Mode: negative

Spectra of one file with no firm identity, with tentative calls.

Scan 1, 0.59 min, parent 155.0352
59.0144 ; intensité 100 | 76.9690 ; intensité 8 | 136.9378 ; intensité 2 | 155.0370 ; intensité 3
Ion C7H7O4-, likely [M-H]- of C7H8O4; structure open.
Possible structures for C7H8O4 [M-H]- (probability): 5-(Acetyloxymethyl)-5H-furan-2-one, CC(=O)OCC1C=CC(=O)O1 (0.07) | [(2R)-4-methyl-5-oxo-2H-furan-2-yl] acetate, CC(=O)OC1C=C(C)C(=O)O1 (0.06) | [(2R)-3-methyl-5-oxo-2H-furan-2-yl] acetate, CC(=O)OC1OC(=O)C=C1C (0.03) | something else (0.84)

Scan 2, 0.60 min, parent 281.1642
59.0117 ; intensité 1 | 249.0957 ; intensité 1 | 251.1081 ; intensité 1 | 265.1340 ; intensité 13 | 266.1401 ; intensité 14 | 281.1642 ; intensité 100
[M-H]- of C18H22N2O: Malonoben, CC(C)(C)c1cc(C=C(C#N)C#N)cc(C(C)(C)C)c1O.

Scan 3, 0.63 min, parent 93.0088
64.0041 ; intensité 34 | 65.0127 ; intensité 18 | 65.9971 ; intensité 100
Tentative composition C4HN2O-. The call may need more than this one scan.
Possible structures for C4H2N2O [M-H]- (probability): 2-(hydroxymethylidene)propanedinitrile, N#CC(C#N)=CO (0.37) | something else (0.63)

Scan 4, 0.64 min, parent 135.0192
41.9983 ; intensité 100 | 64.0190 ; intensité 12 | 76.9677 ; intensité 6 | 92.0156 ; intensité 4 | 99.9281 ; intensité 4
Ion C6H3N2O2-, likely [M-H]- of C6H4N2O2; structure open.
Possible structures for C6H4N2O2 [M-H]- (probability): Eniluracil, C#Cc1c[nH]c(=O)[nH]c1=O (0.46) | 2-hydroxy-6-oxo-1H-pyridine-3-carbonitrile, N#Cc1ccc(=O)[nH]c1O (0.03) | something else (0.51)

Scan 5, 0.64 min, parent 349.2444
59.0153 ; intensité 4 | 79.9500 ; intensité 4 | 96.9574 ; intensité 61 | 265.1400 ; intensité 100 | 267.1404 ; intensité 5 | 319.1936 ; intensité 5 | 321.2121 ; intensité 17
Tentative composition C18H37O4S-. Much of the strong signal is not assigned to this ion.

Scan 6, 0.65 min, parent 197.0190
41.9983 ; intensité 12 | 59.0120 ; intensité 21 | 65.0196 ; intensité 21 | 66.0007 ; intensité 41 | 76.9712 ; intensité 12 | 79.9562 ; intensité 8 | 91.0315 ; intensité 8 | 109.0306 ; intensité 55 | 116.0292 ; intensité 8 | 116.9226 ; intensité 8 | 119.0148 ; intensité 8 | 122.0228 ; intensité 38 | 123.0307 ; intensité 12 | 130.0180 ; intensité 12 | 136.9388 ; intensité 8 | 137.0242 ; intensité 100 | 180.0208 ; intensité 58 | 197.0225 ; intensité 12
The ion is C7H5N2O5-.

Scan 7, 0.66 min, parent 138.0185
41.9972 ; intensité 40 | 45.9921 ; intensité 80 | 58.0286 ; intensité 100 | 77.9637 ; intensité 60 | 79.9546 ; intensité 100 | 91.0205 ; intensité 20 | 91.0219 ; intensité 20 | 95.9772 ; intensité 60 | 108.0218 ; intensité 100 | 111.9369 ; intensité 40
Tentative composition C6H4NO3-.

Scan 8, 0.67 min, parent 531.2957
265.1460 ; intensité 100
Tentative composition C24H51O8S2-. Another ion of the same compound would help confirm this.

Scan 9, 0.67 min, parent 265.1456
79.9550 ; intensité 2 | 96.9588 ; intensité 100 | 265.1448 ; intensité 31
[M-H]- of C12H26O4S: Dodecyl sulfate, CCCCCCCCCCCCOS(=O)(=O)O, or an isomer much like it. Class: Organic sulfuric acids and derivatives.
Possible structures for C12H26O4S [M-H]- (probability): Dodecyl sulfate, CCCCCCCCCCCCOS(=O)(=O)O (0.91) | something else (0.09)

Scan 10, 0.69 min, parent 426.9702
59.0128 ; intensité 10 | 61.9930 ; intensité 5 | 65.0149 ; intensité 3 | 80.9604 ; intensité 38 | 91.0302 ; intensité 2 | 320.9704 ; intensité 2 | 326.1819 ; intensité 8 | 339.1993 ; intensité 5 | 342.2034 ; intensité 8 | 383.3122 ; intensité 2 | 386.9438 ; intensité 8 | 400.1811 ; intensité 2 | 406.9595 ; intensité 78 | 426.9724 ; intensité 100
Likely inorganic or metal-containing ion.

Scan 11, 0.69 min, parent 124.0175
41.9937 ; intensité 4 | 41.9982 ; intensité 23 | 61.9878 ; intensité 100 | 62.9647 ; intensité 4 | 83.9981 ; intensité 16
Tentative composition C2H7NO3P-.

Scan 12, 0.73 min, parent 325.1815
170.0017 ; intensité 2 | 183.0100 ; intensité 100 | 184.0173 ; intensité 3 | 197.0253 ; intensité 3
Ion C18H29O3S-, likely [M-H]- of C18H30O3S; structure open.

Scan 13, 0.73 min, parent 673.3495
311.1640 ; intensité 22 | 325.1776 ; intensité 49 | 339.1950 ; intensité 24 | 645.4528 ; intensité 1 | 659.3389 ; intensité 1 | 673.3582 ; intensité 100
Tentative composition C42H50NaO6-. Another ion of the same compound would help confirm this.

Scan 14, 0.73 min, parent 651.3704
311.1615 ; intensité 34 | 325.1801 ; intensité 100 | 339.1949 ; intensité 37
Tentative composition C42H51O6-.

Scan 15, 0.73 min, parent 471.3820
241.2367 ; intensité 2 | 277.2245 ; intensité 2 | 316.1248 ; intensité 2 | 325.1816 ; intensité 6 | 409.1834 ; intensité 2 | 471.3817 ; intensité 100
Tentative composition C31H51O3-.

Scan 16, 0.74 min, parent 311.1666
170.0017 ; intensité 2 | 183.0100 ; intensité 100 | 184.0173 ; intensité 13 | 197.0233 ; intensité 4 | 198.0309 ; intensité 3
Ion C17H27O3S-, likely [M-H]- of C17H28O3S; structure open.

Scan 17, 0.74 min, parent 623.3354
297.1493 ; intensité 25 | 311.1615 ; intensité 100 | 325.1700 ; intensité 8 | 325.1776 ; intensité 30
Tentative composition C34H55O6S2-. Another ion of the same compound would help confirm this. Much of the strong signal is not assigned to this ion.

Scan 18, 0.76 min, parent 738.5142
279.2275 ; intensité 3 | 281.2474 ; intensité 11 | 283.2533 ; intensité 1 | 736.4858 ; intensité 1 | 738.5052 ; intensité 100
Ion C41H73NO8P-, likely [M-H]- of C41H74NO8P; structure open. Class: Glycerophospholipids.

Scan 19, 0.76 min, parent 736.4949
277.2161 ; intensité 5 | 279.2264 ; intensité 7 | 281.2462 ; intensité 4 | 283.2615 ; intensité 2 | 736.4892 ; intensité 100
Ion C41H71NO8P-, likely [M-H]- of C41H72NO8P; structure open. Class: Glycerophospholipids.

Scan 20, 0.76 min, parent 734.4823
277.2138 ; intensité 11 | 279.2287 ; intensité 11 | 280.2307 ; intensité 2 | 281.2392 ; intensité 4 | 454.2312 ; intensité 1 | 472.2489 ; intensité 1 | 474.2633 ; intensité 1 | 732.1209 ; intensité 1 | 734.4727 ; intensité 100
Ion C41H69NO8P-, likely [M-H]- of C41H70NO8P; structure open.
Possible structures for C41H70NO8P [M-H]- (probability): CCC=CCC=CCC=CCC=CCCCCC(=O)NCCOP(=O)(O)OCC(O)COC(=O)CCCCCCCC=CCC=CCCCCC (0.11) | something else (0.89)

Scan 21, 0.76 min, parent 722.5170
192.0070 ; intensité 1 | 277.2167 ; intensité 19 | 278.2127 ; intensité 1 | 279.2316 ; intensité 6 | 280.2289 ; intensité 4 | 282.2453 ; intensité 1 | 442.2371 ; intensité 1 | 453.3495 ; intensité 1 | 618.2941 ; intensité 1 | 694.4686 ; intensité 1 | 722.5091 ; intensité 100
Tentatively the lipid PE O-36:5 (C41H74NO7P, [M-H]-).

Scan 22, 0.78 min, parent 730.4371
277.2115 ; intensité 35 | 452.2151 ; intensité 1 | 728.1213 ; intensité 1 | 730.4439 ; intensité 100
Tentatively the lipid PE 34:5 (C39H68NO8P, [M+Na-2H]-). Another ion of the same compound would help confirm this.

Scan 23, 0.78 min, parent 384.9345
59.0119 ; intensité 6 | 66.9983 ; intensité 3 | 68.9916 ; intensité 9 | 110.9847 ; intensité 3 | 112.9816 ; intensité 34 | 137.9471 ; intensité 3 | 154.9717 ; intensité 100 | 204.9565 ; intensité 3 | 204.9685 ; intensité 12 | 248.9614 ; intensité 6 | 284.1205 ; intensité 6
Likely inorganic or metal-containing ion.

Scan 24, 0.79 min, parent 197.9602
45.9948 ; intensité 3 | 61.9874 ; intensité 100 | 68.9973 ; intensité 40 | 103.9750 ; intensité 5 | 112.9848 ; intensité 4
Probably not a sample metabolite as such: salt cluster ion, C2NO5F3Na-.

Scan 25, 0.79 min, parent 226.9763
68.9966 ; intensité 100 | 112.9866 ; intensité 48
The ion is C4HF6O4-.
Possible structures for C2HF3O2 [2M-H]- (probability): Trifluoroacetic acid, O=C(O)C(F)(F)F (0.30) | something else (0.70)
